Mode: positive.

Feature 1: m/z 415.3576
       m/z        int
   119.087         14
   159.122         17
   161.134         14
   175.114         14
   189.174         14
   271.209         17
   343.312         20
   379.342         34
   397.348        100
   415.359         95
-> Best ion formula, uncertain: C28H47O2+. Estimated probability 0.82. Eluted at 9.9 min.
Annotated peaks: 119.087 = C9H11+; 161.134 = C12H17+; 397.348 = C28H45O+ (H2O lost); 415.359 = precursor

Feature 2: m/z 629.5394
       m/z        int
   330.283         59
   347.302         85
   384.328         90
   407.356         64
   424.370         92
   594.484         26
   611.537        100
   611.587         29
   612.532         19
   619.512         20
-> No formula scored well. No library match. Eluted at 9.7 min.

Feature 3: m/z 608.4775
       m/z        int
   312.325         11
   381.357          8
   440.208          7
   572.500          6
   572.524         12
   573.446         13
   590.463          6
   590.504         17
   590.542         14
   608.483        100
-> Neutral losses: HCl to 572.500. No formula scored well. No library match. Eluted at 9.8 min.

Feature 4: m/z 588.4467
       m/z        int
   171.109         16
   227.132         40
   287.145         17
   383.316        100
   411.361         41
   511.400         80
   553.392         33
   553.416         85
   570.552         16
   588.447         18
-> No formula scored well. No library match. Eluted at 9.7 min.

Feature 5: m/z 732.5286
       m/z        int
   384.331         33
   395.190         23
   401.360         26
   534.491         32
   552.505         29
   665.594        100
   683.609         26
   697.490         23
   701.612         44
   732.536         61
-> Neutral losses: H2O + NH3 to 697.490. No formula scored well. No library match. Eluted at 9.7 min.

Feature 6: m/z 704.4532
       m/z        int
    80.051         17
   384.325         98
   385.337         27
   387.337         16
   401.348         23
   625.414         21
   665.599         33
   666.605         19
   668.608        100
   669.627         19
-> Fragments with one fitting formula: 80.051 C5H6N+. No formula scored well. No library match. Eluted at 9.8 min.

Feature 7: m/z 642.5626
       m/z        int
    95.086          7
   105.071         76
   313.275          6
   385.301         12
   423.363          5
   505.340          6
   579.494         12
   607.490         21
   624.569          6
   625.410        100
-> Fragments with one fitting formula: 105.071 C8H9+, 95.086 C7H11+. No formula scored well. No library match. Eluted at 9.7 min.

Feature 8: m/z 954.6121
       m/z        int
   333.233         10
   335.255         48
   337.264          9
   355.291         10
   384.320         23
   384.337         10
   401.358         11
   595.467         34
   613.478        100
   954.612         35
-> Best ion formula, uncertain: C51H89NO13P+. Estimated probability 0.65. Eluted at 9.9 min.

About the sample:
Source given for the study: unidentified soil organisms
Mass spectrometer: TripleTOF 5600
This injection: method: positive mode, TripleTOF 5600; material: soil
Project: Nitrogen deposition soil samples
